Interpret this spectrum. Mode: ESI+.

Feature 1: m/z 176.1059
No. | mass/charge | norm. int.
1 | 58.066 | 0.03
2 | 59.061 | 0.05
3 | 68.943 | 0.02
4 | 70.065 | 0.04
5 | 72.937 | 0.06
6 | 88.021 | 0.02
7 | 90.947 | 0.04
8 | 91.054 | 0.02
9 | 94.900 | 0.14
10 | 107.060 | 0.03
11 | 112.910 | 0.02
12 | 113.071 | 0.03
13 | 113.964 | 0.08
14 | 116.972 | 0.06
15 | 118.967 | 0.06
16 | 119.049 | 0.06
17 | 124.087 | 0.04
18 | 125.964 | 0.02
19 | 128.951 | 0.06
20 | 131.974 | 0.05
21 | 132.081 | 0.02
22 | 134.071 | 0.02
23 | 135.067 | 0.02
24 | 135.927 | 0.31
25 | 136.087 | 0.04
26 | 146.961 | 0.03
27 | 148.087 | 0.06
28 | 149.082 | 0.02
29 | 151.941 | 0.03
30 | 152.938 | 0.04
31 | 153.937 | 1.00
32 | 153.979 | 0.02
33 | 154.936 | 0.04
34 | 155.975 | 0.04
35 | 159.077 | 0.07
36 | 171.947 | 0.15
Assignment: Ion formula probably C11H14NO+. This scan alone may not settle the call. Some main peaks are unassigned, so the spectrum may be mixed. tR 7.8 min.

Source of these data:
Organism or sample type: Mus musculus
MS platform: Q-Exactive
Preparation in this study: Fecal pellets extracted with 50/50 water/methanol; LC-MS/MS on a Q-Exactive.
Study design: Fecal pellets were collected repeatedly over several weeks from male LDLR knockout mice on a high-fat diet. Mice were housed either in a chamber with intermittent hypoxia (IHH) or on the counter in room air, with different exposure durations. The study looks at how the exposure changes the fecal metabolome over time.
Medium: high-fat diet
Genotype: LDLR knockout
Treatment: intermittent hypoxia (IHH)
Cage: 2
Latitude and longitude as deposited: 32.84 N, 117.26 W
Time: collection 15
Material: feces
Extract: 50/50 water/methanol
Dose: 8 weeks
Setting: In chamber
Title: Mouse Fecal Metabolites
